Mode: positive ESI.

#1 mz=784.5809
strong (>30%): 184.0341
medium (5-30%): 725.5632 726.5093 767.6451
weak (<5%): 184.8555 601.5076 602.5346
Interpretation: Best ion formula, uncertain: C44H83NO8P+. A better scan would help confirm this. Eluted at 1317 s.

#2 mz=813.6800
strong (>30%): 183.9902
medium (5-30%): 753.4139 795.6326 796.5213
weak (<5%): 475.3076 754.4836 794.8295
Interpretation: Best ion formula, uncertain: C47H94N2O6P+. A better scan would help confirm this. Eluted at 1444 s.

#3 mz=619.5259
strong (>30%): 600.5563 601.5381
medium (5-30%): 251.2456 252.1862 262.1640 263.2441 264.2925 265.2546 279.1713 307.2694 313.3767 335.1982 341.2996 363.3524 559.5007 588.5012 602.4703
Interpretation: Best ion formula, uncertain: C37H72NaO5+. Another ion of the same compound would help confirm this. Eluted at 1450 s.

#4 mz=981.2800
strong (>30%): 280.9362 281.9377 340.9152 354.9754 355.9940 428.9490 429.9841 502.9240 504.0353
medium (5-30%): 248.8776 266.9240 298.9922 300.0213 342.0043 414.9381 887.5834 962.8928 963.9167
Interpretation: C45H51NNaO22+; most likely C45H51NO22 as [M+Na]+. No structure assigned. The selected precursor is its M+1 isotope peak. Eluted at 1475 s.

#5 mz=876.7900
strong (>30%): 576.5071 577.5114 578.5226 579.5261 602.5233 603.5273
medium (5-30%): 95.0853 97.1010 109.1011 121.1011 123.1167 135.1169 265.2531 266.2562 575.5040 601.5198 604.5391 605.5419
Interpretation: Best ion formula, uncertain: C55H104NO6+. The selected precursor is its M+2 isotope peak. Eluted at 1656 s.

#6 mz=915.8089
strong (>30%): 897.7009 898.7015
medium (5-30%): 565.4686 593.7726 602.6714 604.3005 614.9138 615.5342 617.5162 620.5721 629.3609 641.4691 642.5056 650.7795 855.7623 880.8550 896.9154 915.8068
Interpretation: Best ion formula, uncertain: C57H107N2O6+. Another ion of the same compound would help confirm this. Some main peaks are unassigned, so the spectrum may be mixed. Eluted at 1660 s.

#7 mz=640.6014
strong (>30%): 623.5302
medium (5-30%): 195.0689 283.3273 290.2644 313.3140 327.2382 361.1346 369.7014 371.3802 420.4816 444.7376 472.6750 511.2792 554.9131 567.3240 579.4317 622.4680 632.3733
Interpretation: Best ion formula, uncertain: C43H78NO2+. A better scan would help confirm this. Some main peaks are unassigned, so the spectrum may be mixed. Eluted at 1698 s.

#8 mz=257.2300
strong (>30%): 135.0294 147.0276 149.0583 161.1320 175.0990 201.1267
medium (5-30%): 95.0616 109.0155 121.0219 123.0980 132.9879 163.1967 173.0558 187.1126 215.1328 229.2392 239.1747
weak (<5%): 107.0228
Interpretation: No annotation. Eluted at 1708 s.

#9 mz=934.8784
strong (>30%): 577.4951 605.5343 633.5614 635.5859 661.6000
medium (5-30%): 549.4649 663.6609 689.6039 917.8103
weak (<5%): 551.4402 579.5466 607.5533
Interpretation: The ion is C59H116NO6+. Eluted at 1806 s.

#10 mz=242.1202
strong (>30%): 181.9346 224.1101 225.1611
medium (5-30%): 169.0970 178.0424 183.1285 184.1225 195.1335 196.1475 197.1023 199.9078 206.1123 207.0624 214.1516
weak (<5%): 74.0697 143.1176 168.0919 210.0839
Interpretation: Mass differences fit H2O to 224.1101. Eluted at 1830 s.

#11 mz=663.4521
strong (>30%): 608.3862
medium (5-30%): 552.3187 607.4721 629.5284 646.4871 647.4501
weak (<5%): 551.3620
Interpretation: The ion is C42H64O4P+. A better scan would help confirm this. Some main peaks are unassigned, so the spectrum may be mixed. Eluted at 2018 s.

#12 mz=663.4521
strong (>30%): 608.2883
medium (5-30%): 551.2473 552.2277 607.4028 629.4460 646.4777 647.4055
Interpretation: The ion is C42H64O4P+. A better scan would help confirm this. Some main peaks are unassigned, so the spectrum may be mixed. Eluted at 2044 s.

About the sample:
MS platform: LTQ Velos ETD
Study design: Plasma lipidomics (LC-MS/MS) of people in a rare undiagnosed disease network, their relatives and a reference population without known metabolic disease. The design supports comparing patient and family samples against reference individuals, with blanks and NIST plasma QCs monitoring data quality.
Run type: pooled QC
Method: LC-MS/MS lipidomics positive mode
Study: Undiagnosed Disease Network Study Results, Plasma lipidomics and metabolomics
